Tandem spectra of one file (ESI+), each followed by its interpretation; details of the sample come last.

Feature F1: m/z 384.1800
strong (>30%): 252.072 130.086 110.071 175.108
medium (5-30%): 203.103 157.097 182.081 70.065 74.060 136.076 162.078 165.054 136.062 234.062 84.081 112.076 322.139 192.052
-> By mass alone: 157.097 C7H13N2O2+, 136.076 C8H10NO+, 136.062 C5H6N5+, 130.086 C6H12NO2+, 112.076 C6H10NO+, 110.071 C5H8N3+, 84.081 C5H10N+, 74.060 C3H8NO+, 70.065 C4H8N+. No formula scored well. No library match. Observed at 0.5 min.

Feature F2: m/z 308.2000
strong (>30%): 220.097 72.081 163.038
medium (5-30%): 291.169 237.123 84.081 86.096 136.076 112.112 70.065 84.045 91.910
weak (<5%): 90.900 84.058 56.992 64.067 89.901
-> By mass alone: 136.076 C8H10NO+, 112.112 C7H14N+, 86.096 C5H12N+, 84.081 C5H10N+, 84.045 C4H6NO+, 72.081 C4H10N+, 70.065 C4H8N+. No formula scored well. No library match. Observed at 2.8 min.

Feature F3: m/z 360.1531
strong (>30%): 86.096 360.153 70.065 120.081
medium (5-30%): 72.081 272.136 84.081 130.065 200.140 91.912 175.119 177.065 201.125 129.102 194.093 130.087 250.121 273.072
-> Best ion formula, uncertain: C16H23N3NaO5+. This ion alone may not settle the call. Observed at 2.7 min.
Fragment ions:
360.153 precursor
272.136 C13H19N3NaO2+
250.121 C15H17NNaO+
201.125 C12H18NaO+
200.140 C9H18N3O2+
194.093 C9H12N3O2+
177.065 C9H9N2O2+
130.087 C6H12NO2+
130.065 C9H8N+
129.102 C6H13N2O+
120.081 C8H10N+
86.096 C5H12N+
84.081 C5H10N+
72.081 C4H10N+
70.065 C4H8N+

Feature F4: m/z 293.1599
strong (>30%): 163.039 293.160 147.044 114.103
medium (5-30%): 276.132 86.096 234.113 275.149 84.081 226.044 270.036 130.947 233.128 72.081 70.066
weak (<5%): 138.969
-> [M+H]+ of C14H20N4O3; best candidate, uncertain: Caffeoylagmatine, NC(N)=NCCCCNC(=O)C=Cc1ccc(O)c(O)c1. Class: Cinnamic acids and derivatives. Observed at 1.7 min.
Fragment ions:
293.160 precursor
275.149 C14H19N4O2+
234.113 C13H16NO3+
233.128 C13H17N2O2+
163.039 C9H7O3+
147.044 C9H7O2+
114.103 C5H12N3+
86.096 C5H12N+
84.081 C5H10N+
72.081 C4H10N+
70.066 C4H8N+
Structure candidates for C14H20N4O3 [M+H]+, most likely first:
Caffeoylagmatine, NC(N)=NCCCCNC(=O)C=Cc1ccc(O)c(O)c1 (0.58)
none of these (0.42)

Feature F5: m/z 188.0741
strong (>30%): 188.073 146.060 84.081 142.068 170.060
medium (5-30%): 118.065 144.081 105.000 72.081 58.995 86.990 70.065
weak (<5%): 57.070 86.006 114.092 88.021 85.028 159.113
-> Ion C8H14NO2S+, likely [M+H]+ of C8H13NO2S; structure open. Class: Carboxylic acids and derivatives. Observed at 1.5 min.
Fragment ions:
188.073 precursor
142.068 C7H12NS+
118.065 C8H8N+
114.092 C6H12NO+
105.000 C3H5O2S+
88.021 C3H6NS+
86.990 C3H3OS+
86.006 C3H4NS+
84.081 C5H10N+
72.081 C4H10N+
70.065 C4H8N+
58.995 C2H3S+
57.070 C4H9+
Structure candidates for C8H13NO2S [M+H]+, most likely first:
CCCCC1=NC(C(=O)O)CS1 (in silico) (0.14)
CC(C)CC1=NC(C(=O)O)CS1 (0.12)
2-butan-2-yl-4,5-dihydro-1,3-thiazole-4-carboxylic acid, CCC(C)C1=NC(C(=O)O)CS1 (0.09)
none of these (0.65)

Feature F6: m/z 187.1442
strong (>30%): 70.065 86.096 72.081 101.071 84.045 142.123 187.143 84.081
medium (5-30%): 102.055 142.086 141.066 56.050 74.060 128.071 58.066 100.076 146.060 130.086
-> Best ion formula, uncertain: C9H19N2O2+. Observed at 0.5 min.
Fragment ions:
187.143 precursor
142.123 C8H16NO+
142.086 C7H12NO2+
130.086 C6H12NO2+
128.071 C6H10NO2+
102.055 C4H8NO2+
101.071 C4H9N2O+
100.076 C5H10NO+
86.096 C5H12N+
84.081 C5H10N+
84.045 C4H6NO+
74.060 C3H8NO+
72.081 C4H10N+
70.065 C4H8N+
58.066 C3H8N+
56.050 C3H6N+

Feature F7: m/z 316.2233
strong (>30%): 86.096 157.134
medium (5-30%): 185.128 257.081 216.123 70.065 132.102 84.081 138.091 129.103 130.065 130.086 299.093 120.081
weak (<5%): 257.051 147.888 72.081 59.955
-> Tentatively Ala-Leu-Ile, CCC(C)C(NC(=O)C(CC(C)C)NC(=O)C(C)N)C(=O)O or a related isomer (C15H29N3O4, [M+H]+). Observed at 2.7 min.
Fragment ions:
216.123 C10H18NO4+
185.128 C9H17N2O2+
157.134 C8H17N2O+
138.091 C8H12NO+
132.102 C6H14NO2+
130.086 C6H12NO2+
130.065 C9H8N+
129.103 C6H13N2O+
120.081 C8H10N+
86.096 C5H12N+
84.081 C5H10N+
72.081 C4H10N+
70.065 C4H8N+

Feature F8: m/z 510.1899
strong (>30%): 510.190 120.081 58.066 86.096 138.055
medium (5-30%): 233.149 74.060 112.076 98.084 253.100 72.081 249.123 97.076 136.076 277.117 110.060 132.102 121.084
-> By mass alone: 138.055 C7H8NO2+, 136.076 C8H10NO+, 120.081 C8H10N+, 112.076 C6H10NO+, 110.060 C6H8NO+, 97.076 C5H9N2+, 86.096 C5H12N+, 74.060 C3H8NO+, 72.081 C4H10N+, 58.066 C3H8N+. Candidate ion formulas, none certain: C23H32N3O8S+, score 0.27. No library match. Observed at 2.8 min.

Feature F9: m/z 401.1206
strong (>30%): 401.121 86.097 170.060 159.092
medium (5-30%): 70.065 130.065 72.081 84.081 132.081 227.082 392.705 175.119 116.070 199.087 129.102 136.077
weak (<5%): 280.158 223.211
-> By mass alone: 159.092 C10H11N2+, 132.081 C9H10N+, 130.065 C9H8N+, 129.102 C6H13N2O+, 116.070 C5H10NO2+, 86.097 C5H12N+, 84.081 C5H10N+, 72.081 C4H10N+, 70.065 C4H8N+. No formula scored well. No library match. Observed at 2.8 min.

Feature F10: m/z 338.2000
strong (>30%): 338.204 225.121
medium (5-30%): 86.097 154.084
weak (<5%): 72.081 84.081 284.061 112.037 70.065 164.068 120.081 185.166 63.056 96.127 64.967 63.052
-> By mass alone: 86.097 C5H12N+, 84.081 C5H10N+, 72.081 C4H10N+, 70.065 C4H8N+. No formula scored well. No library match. Observed at 2.8 min.

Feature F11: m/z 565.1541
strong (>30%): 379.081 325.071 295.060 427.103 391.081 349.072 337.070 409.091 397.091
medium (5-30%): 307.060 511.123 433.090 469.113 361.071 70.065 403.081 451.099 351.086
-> Losses from the precursor: 3 H2O to 511.123. By mass alone: 70.065 C4H8N+. No formula scored well. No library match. Observed at 2.7 min.

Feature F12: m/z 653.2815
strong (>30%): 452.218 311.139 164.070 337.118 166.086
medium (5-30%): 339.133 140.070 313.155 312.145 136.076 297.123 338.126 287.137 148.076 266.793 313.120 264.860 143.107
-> By mass alone: 143.107 C8H15O2+, 140.070 C7H10NO2+, 136.076 C8H10NO+. No formula scored well. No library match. Observed at 2.9 min.

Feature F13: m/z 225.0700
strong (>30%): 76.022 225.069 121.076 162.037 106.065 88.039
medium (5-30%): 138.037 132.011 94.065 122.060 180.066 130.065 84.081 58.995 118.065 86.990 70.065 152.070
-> By mass alone: 130.065 C9H8N+, 122.060 C7H8NO+, 121.076 C7H9N2+, 118.065 C8H8N+, 106.065 C7H8N+, 94.065 C6H8N+, 88.039 C3H6NO2+, 84.081 C5H10N+, 70.065 C4H8N+. No formula scored well. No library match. Observed at 0.8 min.

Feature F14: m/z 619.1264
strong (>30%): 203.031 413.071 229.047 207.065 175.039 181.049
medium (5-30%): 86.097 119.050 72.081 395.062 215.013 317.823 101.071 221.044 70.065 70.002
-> By mass alone: 101.071 C4H9N2O+, 86.097 C5H12N+, 72.081 C4H10N+, 70.065 C4H8N+. No formula scored well. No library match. Observed at 2.7 min.

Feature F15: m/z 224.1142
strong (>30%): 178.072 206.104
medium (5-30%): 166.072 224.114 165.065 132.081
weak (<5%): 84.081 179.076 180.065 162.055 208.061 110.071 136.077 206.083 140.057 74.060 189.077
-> Ion C9H14N5O2+, likely [M+H]+ of C9H13N5O2; structure open. Observed at 0.5 min.
Fragment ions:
224.114 precursor
206.104 C9H12N5O+
178.072 C7H8N5O+
166.072 C6H8N5O+
165.065 C6H7N5O+•
84.081 C5H10N+
Structure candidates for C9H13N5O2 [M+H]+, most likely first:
6-hydroxyethyl-7-methylpterin, CC(O)C1=Nc2c([nH]c(N)nc2=O)NC1C (0.15)
none of these (0.85)

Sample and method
Species: Mus musculus
Mass spectrometer: Q Exactive
Sample metadata: strain: C57BL/6N; time: day -1; treatment: heat-killed Mycobacterium vaccae immunization (vs vehicle); material: feces; social defeat: SHC; method: C18 reverse phase, positive mode, Q Exactive; setting: normal light:dark cycle; latitude and longitude as deposited: 40.10 N, 107.25 W
Data set: ONR Primary - Stool
Accession: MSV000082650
